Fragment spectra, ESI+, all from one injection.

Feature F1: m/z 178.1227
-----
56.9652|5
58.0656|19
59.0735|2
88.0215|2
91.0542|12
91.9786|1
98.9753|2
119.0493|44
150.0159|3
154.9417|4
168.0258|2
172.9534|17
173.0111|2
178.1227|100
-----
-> Precursor loses C3H9N to 119.0493. Best ion formula, uncertain: C11H16NO+. A better scan would help confirm this. Elutes at 17 s.
Candidates for C11H16NO [M]+, with the chance of each: trimethyl(phenacyl)azanium, C[N+](C)(C)CC(=O)c1ccccc1, p=0.08; (2-formylphenyl)methyl-trimethylazanium, C[N+](C)(C)Cc1ccccc1C=O, p=0.07; [(E)-2-(4-hydroxyphenyl)ethenyl]-trimethylazanium, C[N+](C)(C)C=Cc1ccc(O)cc1, p=0.07; trimethyl-(4-methylbenzoyl)azanium, Cc1ccc(C(=O)[N+](C)(C)C)cc1, p=0.04; none of these, p=0.74

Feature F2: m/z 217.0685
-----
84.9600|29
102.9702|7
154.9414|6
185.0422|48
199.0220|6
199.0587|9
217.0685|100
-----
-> Precursor loses H2O to 199.0587, CH4O to 185.0422. Ion C7H14NaO6+, likely [M+Na]+ of C7H14O6; structure open. Elutes at 19 s.
Candidates for C7H14O6 [M+Na]+, with the chance of each: Methyl beta-galactoside, COC1OC(CO)C(O)C(O)C1O, p=0.15; none of these, p=0.85

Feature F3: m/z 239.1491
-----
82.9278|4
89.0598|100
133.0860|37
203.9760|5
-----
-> Fragments: 133.0860 C6H13O3+, 89.0598 C4H9O2+. [M+H]+ of C10H22O6; best candidate, uncertain: pentaethylene glycol, OCCOCCOCCOCCOCCO. Elutes at 36 s.
Candidates for C10H22O6 [M+H]+, with the chance of each: pentaethylene glycol, OCCOCCOCCOCCOCCO, p=0.67; none of these, p=0.33

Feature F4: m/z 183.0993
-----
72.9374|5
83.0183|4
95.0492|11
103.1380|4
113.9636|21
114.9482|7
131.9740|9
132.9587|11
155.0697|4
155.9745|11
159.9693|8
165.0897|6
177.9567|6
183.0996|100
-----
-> Precursor loses H2O to 165.0897. Best ion formula, uncertain: C8H16NaO3+. Elutes at 40 s.

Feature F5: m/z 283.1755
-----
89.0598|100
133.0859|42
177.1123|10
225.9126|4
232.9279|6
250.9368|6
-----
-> Likely Hexaethylene glycol, OCCOCCOCCOCCOCCOCCO (C12H26O7, [M+H]+). Likely class: Organooxygen compounds. Elutes at 77 s.
Candidates for C12H26O7 [M+H]+, with the chance of each: Hexaethylene glycol, OCCOCCOCCOCCOCCOCCO, p=0.82; none of these, p=0.18

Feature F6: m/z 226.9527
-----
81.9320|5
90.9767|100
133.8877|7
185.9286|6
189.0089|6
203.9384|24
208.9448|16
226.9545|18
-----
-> Likely inorganic or metal-containing ion. Elutes at 109 s.

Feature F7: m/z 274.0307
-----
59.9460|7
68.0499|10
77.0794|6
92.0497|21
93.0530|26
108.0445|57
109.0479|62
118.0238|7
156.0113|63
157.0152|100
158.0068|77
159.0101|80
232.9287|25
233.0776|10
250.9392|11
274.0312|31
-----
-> By mass alone: 108.0445 C6H6NO+, 92.0497 C6H6N+, 68.0499 C4H6N+. Elutes at 132 s.

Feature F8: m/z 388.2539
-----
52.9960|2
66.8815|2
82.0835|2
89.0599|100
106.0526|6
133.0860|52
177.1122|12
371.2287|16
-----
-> Precursor loses NH3 to 371.2287. Fragments: 371.2287 C16H35O9+, 133.0860 C6H13O3+, 89.0599 C4H9O2+. Likely Octaethylene glycol, OCCOCCOCCOCCOCCOCCOCCOCCO (C16H34O9, [M+NH4]+). Likely class: Organooxygen compounds. Elutes at 135 s.
Candidates for C16H34O9 [M+NH4]+, with the chance of each: Octaethylene glycol, OCCOCCOCCOCCOCCOCCOCCOCCO, p=0.89; none of these, p=0.11

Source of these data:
Instrument: Q Exactive
Run type: blank
Project: Bacteriophage
